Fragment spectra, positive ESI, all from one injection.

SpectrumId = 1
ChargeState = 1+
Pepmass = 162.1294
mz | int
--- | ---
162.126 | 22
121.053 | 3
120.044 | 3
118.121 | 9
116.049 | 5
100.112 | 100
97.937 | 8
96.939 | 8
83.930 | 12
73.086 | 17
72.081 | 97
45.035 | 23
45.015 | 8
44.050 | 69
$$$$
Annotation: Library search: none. No confident formula. Small ions: 100.112 C6H14N+, 72.081 C4H10N+, 44.050 C2H6N+.

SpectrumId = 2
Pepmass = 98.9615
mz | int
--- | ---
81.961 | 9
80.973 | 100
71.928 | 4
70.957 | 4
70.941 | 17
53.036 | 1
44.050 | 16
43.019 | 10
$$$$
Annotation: Likely inorganic or metal-containing ion.

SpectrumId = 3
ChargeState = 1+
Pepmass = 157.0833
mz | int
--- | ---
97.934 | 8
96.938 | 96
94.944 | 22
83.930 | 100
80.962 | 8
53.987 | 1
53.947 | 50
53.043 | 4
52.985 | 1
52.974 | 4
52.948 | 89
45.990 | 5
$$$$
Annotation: Likely inorganic or metal-containing ion.

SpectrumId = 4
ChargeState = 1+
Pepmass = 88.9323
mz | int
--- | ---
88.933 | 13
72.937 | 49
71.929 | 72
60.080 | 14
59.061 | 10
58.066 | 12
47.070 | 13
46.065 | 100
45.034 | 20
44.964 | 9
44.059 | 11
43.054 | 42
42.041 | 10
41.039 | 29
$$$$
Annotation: Reads as iron adduct ion (FeHO2+).

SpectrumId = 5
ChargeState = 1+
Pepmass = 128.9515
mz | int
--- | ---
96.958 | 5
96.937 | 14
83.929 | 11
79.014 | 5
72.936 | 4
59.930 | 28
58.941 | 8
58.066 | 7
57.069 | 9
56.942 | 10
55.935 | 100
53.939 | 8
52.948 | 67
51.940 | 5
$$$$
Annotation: Likely inorganic or metal-containing ion.

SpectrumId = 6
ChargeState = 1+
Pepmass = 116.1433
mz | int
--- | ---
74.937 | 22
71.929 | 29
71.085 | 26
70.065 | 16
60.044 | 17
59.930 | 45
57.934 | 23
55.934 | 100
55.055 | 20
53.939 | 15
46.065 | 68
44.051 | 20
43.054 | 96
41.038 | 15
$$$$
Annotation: Ion C7H18N+, likely [M+H]+ of C7H17N; structure open.

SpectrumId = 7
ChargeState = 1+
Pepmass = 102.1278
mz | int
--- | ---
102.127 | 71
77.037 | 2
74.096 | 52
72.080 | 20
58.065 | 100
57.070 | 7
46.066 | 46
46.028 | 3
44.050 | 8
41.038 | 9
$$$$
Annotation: [M+H]+ of C6H15N, probably Triethylamine, CCN(CC)CC. Class: Organonitrogen compounds.
Peak assignments: 102.127 C6H16N+ (precursor); 74.096 C4H12N+ loss of C2H4; 72.080 C4H10N+ loss of C2H6; 58.065 C3H8N+ loss of C3H8; 57.070 C4H9+ loss of C2H7N; 46.066 C2H8N+ loss of C4H8; 44.050 C2H6N+ loss of C4H10; 41.038 C3H5+ loss of C3H11N
Possible structures for C6H15N [M+H]+ (probability): Triethylamine, CCN(CC)CC (80%); none of these (20%)

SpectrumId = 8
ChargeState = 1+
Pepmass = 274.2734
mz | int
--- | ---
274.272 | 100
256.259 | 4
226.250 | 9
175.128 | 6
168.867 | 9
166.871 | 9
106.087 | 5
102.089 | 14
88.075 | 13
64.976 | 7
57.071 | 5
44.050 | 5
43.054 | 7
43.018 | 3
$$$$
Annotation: Composition C16H36NO2+; not identified further.

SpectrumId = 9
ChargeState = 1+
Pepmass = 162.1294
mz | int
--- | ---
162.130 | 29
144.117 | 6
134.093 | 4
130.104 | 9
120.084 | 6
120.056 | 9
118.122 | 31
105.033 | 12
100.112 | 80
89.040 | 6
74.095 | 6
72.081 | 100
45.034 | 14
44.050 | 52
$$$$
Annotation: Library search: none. No confident formula. Small ions: 100.112 C6H14N+, 72.081 C4H10N+, 44.050 C2H6N+.

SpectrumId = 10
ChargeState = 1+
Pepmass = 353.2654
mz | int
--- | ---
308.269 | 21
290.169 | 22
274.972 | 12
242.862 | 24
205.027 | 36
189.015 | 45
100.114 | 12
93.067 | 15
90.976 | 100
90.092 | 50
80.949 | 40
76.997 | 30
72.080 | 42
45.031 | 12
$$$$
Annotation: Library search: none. No confident formula. Small ions: 90.092 C4H12NO+, 72.080 C4H10N+.

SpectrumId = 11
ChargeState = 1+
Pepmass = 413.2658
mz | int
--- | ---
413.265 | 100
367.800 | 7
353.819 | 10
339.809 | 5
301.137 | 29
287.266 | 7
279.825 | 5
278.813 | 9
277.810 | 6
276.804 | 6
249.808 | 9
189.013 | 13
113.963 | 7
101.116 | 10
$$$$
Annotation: Tentative composition C24H38NaO4+.

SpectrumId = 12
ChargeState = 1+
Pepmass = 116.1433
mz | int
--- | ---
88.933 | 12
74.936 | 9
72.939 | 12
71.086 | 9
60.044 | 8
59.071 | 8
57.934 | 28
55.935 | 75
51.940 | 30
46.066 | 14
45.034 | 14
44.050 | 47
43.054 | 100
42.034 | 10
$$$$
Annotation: Ion C7H18N+, likely [M+H]+ of C7H17N; structure open.

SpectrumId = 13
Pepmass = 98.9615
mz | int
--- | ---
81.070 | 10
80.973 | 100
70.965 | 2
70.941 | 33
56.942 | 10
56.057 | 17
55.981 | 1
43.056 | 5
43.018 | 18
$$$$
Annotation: Likely inorganic or metal-containing ion.

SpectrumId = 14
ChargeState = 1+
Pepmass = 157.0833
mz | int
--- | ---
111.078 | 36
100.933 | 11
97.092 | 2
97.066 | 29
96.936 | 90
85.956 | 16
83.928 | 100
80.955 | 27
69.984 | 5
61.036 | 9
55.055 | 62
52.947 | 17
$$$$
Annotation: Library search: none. No confident formula. Losses from the precursor: CH2O2 to 111.078.

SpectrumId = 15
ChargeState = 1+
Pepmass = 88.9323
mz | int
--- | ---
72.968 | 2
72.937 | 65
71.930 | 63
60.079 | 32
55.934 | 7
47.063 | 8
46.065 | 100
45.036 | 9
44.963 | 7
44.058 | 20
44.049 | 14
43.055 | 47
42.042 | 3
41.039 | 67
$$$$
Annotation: Reads as iron adduct ion (FeHO2+).

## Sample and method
Sample origin: Homo sapiens
Mass spectrometer: 6545 Q-TOF LC/MS
Study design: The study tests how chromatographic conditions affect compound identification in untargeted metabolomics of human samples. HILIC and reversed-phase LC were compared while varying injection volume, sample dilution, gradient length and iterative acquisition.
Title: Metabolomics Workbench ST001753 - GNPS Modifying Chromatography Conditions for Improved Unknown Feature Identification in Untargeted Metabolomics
